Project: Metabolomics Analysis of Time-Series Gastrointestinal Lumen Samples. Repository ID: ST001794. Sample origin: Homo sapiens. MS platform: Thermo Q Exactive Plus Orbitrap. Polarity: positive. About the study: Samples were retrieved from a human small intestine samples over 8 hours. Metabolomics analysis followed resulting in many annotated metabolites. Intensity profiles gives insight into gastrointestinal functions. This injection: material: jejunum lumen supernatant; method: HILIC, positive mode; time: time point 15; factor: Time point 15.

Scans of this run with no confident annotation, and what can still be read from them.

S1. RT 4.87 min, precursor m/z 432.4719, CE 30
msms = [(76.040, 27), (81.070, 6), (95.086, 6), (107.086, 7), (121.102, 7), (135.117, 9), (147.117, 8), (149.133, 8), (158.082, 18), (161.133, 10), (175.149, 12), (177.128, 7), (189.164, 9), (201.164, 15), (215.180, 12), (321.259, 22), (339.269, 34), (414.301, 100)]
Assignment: Fragments with one fitting formula: 161.133 C12H17+, 158.082 C7H12NO3+, 76.040 C2H6NO2+. The spectrum may be mixed.

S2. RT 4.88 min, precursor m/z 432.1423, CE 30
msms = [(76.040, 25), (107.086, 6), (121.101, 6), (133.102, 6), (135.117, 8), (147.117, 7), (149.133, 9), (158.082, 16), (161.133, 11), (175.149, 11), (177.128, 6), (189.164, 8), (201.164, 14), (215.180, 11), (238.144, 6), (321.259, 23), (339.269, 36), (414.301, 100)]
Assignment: Fragments with one fitting formula: 161.133 C12H17+, 158.082 C7H12NO3+, 76.040 C2H6NO2+. The spectrum may be mixed.

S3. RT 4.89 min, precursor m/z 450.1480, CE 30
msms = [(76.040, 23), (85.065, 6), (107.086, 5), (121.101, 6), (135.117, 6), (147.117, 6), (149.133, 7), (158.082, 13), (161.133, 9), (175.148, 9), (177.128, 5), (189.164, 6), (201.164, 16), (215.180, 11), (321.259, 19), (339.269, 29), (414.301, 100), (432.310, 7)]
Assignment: Fragments with one fitting formula: 161.133 C12H17+, 158.082 C7H12NO3+, 76.040 C2H6NO2+.

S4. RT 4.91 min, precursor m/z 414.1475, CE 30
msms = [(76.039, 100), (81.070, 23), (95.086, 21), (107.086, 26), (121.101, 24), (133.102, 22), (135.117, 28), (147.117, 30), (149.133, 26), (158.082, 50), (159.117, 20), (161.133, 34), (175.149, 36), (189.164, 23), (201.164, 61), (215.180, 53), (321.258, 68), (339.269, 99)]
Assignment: Fragments with one fitting formula: 161.133 C12H17+, 158.082 C7H12NO3+, 76.039 C2H6NO2+. The spectrum may be mixed.

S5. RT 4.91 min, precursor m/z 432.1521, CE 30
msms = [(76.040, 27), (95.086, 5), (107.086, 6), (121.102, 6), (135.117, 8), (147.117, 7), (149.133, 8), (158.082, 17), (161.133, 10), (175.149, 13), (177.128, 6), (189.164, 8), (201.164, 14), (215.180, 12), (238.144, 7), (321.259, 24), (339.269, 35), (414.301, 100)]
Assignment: Fragments with one fitting formula: 161.133 C12H17+, 158.082 C7H12NO3+, 76.040 C2H6NO2+. The spectrum may be mixed.

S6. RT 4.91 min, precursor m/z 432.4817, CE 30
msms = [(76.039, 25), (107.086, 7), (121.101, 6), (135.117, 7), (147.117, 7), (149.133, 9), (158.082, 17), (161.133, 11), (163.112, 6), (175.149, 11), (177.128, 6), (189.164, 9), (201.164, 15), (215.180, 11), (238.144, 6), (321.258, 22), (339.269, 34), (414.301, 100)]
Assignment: Fragments with one fitting formula: 161.133 C12H17+, 158.082 C7H12NO3+, 76.039 C2H6NO2+.

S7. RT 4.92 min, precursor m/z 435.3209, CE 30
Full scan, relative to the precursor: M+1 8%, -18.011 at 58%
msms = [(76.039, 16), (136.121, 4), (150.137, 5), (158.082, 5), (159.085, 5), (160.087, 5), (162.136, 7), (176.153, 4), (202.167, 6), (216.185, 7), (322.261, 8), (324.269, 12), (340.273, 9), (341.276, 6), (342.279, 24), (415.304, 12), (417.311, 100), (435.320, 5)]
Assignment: Mass differences fit H2O to 417.311. Fragments with one fitting formula: 76.039 C2H6NO2+. Formula candidates: C23H44N2NaO4+ 0.15.

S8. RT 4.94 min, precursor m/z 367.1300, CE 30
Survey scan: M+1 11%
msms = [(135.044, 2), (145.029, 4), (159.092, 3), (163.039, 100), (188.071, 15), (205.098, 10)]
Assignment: Likely N-Caffeoyltryptophan, O=C(C=Cc1ccc(O)c(O)c1)NC(Cc1c[nH]c2ccccc12)C(=O)O (C20H18N2O5, [M+H]+). Class: Carboxylic acids and derivatives.
Chance of each structure for C20H18N2O5 [M+H]+: N-Caffeoyltryptophan, O=C(C=Cc1ccc(O)c(O)c1)NC(Cc1c[nH]c2ccccc12)C(=O)O: 77%; NC(Cc1c[nH]c2ccccc12)C(=O)OC(=O)C=Cc1ccc(O)c(O)c1: 3%; other: 20%

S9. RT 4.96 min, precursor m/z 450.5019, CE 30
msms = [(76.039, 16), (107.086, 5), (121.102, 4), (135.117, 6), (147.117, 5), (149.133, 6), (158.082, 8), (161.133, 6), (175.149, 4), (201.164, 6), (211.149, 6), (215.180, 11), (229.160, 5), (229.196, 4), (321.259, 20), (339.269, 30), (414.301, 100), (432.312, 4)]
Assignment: Fragments with one fitting formula: 161.133 C12H17+, 158.082 C7H12NO3+, 76.039 C2H6NO2+. The spectrum may be mixed.

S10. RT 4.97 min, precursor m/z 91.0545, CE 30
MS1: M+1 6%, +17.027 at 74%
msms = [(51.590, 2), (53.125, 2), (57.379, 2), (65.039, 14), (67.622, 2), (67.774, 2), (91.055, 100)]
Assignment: The ion is C7H7+. This scan alone may not settle the call.

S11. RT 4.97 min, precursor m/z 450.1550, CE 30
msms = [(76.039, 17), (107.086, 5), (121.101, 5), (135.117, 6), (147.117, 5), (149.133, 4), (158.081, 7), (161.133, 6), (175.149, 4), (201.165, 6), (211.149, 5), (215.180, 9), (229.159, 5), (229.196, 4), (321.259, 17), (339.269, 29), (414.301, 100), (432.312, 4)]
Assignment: Fragments with one fitting formula: 158.081 C7H12NO3+, 135.117 C10H15+, 76.039 C2H6NO2+. The spectrum may be mixed.

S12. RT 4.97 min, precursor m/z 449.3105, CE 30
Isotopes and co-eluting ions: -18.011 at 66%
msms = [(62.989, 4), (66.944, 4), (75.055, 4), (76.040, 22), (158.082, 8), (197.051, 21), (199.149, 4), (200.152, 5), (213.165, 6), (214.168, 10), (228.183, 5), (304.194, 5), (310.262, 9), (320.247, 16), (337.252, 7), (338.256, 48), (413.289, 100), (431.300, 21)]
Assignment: Mass differences fit H2O to 431.300, 2 H2O to 413.289. The ion is C26H42NO5+. The selected precursor is its M+1 isotope peak.

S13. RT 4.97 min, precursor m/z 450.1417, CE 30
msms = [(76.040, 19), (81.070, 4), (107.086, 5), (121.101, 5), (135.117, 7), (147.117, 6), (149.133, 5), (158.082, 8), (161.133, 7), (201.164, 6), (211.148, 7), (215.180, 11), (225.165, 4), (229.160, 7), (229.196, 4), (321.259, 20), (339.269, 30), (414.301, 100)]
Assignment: Fragments with one fitting formula: 158.082 C7H12NO3+, 135.117 C10H15+, 76.040 C2H6NO2+. The spectrum may be mixed.

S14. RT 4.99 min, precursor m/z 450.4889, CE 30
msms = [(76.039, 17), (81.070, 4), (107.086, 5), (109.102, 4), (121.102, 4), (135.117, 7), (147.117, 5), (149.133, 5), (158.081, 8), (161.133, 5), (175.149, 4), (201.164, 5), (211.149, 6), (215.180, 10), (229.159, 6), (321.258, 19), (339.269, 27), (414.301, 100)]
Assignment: Fragments with one fitting formula: 158.081 C7H12NO3+, 135.117 C10H15+, 76.039 C2H6NO2+. The spectrum may be mixed.

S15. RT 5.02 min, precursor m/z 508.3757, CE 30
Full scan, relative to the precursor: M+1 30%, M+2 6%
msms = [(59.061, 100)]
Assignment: Ion formula probably C28H50N3O5+. Another ion of the same compound would help confirm this.

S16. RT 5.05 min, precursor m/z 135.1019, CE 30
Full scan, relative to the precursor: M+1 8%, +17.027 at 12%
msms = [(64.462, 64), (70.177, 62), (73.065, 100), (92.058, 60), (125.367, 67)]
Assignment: The ion is C6H15O3+. This scan alone may not settle the call. Some main peaks are unassigned, so the spectrum may be mixed.

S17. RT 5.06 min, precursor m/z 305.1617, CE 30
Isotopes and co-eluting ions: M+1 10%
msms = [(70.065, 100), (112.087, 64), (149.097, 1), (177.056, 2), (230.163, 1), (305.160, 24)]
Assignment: Ion formula probably C15H21N4O3+.
Chance of each structure for C15H20N4O3 [M+H]+: COc1cc(C=CC(=O)NC2CCCN2C(=N)N)ccc1O (in silico): 13%; other: 87%

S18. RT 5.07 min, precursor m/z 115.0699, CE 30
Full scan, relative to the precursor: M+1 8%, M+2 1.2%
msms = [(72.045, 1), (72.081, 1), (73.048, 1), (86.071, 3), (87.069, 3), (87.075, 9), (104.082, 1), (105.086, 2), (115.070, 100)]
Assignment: Mass differences fit CO to 87.075.

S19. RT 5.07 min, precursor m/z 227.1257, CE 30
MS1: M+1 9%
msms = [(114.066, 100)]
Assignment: The ion is C8H15N6O2+. This scan alone may not settle the call.

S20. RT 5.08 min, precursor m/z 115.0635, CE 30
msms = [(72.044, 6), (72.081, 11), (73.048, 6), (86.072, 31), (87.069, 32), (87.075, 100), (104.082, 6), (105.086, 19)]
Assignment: Mass differences fit CO to 87.069. Fragments with one fitting formula: 72.044 C3H6NO+. The spectrum may be mixed.

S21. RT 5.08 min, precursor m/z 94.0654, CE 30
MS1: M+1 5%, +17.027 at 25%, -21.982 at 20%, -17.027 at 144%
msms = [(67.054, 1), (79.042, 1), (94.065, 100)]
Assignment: Mass differences fit HCN to 67.054. Likely formula C6H7N ([M+H]+, ion C6H8N+).
Chance of each structure for C6H7N [M+H]+: 2-Methylpyridine, Cc1ccccn1: 34%; 4-Methylpyridine, Cc1ccncc1: 26%; 3-Methylpyridine, Cc1cccnc1: 22%; 3-ethylidenepyrrole, CC=C1C=CN=C1: 5%; other: 13%

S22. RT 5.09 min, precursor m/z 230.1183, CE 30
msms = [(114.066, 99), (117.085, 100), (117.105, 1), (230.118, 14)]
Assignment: Ion formula probably C14H16NO2+. This scan alone may not settle the call. The spectrum may be mixed.

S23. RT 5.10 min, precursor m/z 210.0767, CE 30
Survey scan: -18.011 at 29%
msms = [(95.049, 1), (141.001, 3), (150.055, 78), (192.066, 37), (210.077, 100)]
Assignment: Mass differences fit H2O to 192.066, C2H4O2 to 150.055. Ion formula probably C10H12NO4+.

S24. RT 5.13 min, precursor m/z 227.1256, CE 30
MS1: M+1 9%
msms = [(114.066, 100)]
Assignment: The ion is C8H15N6O2+. This scan alone may not settle the call.

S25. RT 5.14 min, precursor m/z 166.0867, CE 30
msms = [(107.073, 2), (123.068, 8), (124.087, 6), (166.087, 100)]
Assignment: Likely formula C9H11NO2 ([M+H]+, ion C9H12NO2+). The spectrum may be mixed.
